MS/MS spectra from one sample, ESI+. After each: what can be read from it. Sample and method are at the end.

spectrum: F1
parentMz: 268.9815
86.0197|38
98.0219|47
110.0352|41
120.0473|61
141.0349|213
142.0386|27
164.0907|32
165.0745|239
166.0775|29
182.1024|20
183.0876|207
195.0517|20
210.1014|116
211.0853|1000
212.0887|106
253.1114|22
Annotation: Likely inorganic or metal-containing ion. A better scan would help confirm this. Confidence 0.69. Eluted at 15 s.

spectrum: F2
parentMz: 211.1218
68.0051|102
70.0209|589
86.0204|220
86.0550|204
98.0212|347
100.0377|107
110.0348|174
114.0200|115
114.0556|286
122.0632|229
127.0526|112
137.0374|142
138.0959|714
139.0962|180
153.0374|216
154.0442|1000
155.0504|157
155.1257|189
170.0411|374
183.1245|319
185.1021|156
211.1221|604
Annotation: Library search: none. No confident formula. Eluted at 45 s.

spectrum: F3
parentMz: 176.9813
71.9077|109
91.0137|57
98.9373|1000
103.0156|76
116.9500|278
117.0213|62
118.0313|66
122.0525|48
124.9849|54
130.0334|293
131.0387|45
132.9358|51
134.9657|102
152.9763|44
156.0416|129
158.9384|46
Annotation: Likely inorganic or metal-containing ion. Confidence 0.80. Eluted at 55 s.

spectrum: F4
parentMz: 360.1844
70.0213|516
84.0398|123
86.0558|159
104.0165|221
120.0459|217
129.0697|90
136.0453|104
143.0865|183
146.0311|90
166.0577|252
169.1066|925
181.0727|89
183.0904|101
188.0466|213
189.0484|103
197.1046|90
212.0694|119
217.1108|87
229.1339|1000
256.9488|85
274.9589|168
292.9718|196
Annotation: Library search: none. No confident formula. Fragments with one fitting formula: 129.0697 C10H9+. Eluted at 159 s.

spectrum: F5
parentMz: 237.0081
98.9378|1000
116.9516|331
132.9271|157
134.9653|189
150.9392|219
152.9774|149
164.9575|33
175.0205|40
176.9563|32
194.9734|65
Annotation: Likely inorganic or metal-containing ion. Confidence 0.80. Eluted at 11 s.

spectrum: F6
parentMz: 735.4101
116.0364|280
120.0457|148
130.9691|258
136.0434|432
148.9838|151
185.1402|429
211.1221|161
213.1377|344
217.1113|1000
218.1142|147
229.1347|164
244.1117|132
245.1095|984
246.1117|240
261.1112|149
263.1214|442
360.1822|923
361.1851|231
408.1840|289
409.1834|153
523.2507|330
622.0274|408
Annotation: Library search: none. No confident formula. Eluted at 200 s.

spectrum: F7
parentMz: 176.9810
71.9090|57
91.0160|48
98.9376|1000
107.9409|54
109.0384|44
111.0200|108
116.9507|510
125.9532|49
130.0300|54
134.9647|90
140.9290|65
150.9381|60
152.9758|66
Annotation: Likely inorganic or metal-containing ion. Confidence 0.80. Eluted at 9 s.

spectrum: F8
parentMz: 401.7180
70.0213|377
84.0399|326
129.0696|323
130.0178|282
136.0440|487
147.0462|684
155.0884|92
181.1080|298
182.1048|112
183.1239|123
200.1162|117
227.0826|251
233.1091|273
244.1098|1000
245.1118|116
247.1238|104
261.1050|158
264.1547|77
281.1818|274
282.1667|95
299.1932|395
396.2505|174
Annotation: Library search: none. No confident formula. Fragments with one fitting formula: 129.0696 C10H9+. Eluted at 141 s.

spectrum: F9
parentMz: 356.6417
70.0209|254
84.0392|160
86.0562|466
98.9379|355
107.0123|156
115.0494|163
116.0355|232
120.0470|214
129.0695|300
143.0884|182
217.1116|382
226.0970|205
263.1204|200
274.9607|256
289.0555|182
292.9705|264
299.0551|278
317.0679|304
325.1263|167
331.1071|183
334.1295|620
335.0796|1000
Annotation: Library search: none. No confident formula. Fragments with one fitting formula: 129.0695 C10H9+, 115.0494 C4H7N2O2+. Eluted at 151 s.

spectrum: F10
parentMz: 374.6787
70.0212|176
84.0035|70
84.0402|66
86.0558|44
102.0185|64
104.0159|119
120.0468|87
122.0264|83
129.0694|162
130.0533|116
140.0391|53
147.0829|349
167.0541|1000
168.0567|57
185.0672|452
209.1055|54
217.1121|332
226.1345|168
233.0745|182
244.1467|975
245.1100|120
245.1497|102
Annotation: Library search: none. No confident formula. Fragments with one fitting formula: 129.0694 C10H9+, 102.0185 C3H4NO3+. Eluted at 165 s.

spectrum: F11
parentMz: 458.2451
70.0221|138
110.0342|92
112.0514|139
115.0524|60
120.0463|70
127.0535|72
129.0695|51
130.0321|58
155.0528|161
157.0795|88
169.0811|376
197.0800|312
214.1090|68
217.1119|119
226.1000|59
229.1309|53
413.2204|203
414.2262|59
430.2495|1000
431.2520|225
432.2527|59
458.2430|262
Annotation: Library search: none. No confident formula. Mass differences fit CO to 430.2495. Fragments with one fitting formula: 129.0695 C10H9+, 127.0535 C10H7+, 110.0342 C4H4N3O+. Eluted at 181 s.

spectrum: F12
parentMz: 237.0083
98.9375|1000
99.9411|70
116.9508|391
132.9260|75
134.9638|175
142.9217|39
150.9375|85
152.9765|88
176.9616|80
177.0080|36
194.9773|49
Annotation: Likely inorganic or metal-containing ion. Confidence 0.80. Eluted at 122 s.

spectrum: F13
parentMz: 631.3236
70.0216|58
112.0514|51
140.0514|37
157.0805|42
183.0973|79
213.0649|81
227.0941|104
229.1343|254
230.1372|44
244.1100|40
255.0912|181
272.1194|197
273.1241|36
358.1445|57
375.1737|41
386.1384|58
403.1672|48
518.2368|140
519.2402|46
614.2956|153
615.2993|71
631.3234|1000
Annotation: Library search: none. No confident formula. Mass differences fit NH3 to 614.2956. Eluted at 154 s.

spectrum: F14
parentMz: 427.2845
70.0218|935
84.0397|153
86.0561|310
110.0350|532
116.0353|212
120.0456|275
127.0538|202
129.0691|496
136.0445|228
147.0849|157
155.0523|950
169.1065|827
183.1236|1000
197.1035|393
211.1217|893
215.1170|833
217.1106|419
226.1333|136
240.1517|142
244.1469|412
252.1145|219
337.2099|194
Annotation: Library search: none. No confident formula. Fragments with one fitting formula: 129.0691 C10H9+, 127.0538 C10H7+. Eluted at 168 s.

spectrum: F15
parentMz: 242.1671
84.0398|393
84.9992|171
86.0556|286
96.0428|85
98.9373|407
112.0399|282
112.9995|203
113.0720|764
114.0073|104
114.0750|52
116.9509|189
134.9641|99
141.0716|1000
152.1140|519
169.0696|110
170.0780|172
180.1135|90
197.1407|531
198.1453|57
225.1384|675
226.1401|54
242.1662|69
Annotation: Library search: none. No confident formula. Eluted at 38 s.

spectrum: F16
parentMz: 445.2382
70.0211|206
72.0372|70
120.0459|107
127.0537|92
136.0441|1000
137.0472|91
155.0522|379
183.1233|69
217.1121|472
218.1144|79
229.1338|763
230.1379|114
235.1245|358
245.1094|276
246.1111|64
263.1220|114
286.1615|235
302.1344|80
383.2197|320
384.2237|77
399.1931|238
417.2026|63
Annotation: Probably not a sample metabolite as such: magnesium adduct ion, MgC17H38N2O8Na+. Confidence 0.53. Eluted at 203 s.

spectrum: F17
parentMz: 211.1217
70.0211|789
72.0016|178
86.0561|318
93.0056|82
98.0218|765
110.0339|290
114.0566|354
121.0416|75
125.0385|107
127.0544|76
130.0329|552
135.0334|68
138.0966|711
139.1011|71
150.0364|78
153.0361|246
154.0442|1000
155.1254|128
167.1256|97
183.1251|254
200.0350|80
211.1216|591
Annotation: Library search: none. No confident formula. Mass differences fit CO to 183.1251. Fragments with one fitting formula: 127.0544 C10H7+. Eluted at 195 s.

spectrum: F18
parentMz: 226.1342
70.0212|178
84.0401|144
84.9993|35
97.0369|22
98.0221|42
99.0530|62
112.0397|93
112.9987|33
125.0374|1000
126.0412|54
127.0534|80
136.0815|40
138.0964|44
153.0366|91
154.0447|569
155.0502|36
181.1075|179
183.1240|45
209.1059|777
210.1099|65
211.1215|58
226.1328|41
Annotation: Ion formula probably C14H16N3+. A better scan would help confirm this. Eluted at 22 s.

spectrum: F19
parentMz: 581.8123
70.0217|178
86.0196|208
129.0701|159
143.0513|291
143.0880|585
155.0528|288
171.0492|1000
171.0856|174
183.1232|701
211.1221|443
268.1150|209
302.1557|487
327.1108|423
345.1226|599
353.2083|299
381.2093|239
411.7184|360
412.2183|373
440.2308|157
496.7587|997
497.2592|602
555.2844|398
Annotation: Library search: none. No confident formula. Fragments with one fitting formula: 129.0701 C10H9+. Eluted at 157 s.

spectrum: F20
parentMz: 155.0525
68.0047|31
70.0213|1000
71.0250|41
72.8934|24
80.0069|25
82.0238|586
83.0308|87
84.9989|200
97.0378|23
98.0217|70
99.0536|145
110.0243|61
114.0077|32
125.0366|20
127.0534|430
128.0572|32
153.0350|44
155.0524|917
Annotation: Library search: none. No confident formula. Eluted at 22 s.

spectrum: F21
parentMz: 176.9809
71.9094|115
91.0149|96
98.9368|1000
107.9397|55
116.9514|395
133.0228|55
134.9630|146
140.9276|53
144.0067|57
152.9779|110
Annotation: Likely inorganic or metal-containing ion. Confidence 0.80. Eluted at 102 s.

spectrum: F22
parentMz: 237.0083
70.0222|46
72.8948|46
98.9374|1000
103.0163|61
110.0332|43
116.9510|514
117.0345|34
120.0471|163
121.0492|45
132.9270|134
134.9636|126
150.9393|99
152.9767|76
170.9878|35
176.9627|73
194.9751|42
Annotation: Likely inorganic or metal-containing ion. Confidence 0.80. Eluted at 77 s.

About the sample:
Source: Paenibacillus
Instrument: impact HD
Medium: BHI
Time: 96 h
Treatment: coffee extract
Material: bacterial culture extract
Title: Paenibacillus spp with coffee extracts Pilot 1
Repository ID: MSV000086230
